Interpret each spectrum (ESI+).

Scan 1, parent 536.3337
71.019=14
281.053=4
299.062=25
395.316=100 C24H43O4+
415.037=7
503.107=6
Best ion formula, uncertain: C26H51NO8P+. Class: Glycerophospholipids. A better scan would help confirm this. tR 772 s.

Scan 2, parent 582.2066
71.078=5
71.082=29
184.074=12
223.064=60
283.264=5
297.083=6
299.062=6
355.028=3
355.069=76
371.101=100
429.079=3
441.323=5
Likely siloxane background ion. tR 766 s.

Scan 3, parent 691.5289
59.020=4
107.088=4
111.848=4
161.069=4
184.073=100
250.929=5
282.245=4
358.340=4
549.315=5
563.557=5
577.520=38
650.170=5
Ranked ion formulas (unconfirmed): C45H71O5+ (49% of fragment height). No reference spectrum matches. tR 777 s.

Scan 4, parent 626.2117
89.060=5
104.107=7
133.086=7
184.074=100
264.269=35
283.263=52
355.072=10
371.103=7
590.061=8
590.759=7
By mass alone: 133.086 C6H13O3+, 104.107 C5H14NO+, 89.060 C4H9O2+. Ranked ion formulas (unconfirmed): C19H41NNaO20+ (87% of fragment height). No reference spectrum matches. tR 759 s.

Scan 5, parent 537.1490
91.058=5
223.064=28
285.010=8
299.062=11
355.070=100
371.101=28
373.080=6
Likely siloxane background ion. tR 767 s.

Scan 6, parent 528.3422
120.967=4
184.074=6
408.383=3
430.366=100 C26H49NNaO2+
528.343=81 C26H52NNaO6P+ (precursor)
Probably CerP 26:1;O2, C26H52NO6P, as [M+Na]+. This ion alone may not settle the call. tR 776 s.

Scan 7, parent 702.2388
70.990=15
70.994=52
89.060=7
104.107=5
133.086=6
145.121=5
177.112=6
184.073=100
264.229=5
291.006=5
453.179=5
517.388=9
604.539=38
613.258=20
By mass alone: 133.086 C6H13O3+, 89.060 C4H9O2+. No confident formula. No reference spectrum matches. tR 759 s.

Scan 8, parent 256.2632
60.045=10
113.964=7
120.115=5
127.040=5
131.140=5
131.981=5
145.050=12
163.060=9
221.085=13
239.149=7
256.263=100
Best ion formula, uncertain: C16H34NO+. A better scan would help confirm this. tR 778 s.

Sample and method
Source: Mus musculus
MS platform: Q Exactive
Study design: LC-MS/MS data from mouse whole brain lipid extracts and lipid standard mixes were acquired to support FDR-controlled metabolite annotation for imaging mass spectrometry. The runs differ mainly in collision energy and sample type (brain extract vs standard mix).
Preparation in this study: Mouse whole brain chloroform lipid extract diluted 3x; reverse phase LC, Q Exactive, positive electrospray, MS/MS with inclusion list at several collision energies.
Material: whole brain
Extract: chloroform lipid extract, 3x diluted
Genotype: wild type
Data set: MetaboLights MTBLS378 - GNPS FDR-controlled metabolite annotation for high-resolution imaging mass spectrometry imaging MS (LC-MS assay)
Keywords: GNPS Metabolomics MetaboLights
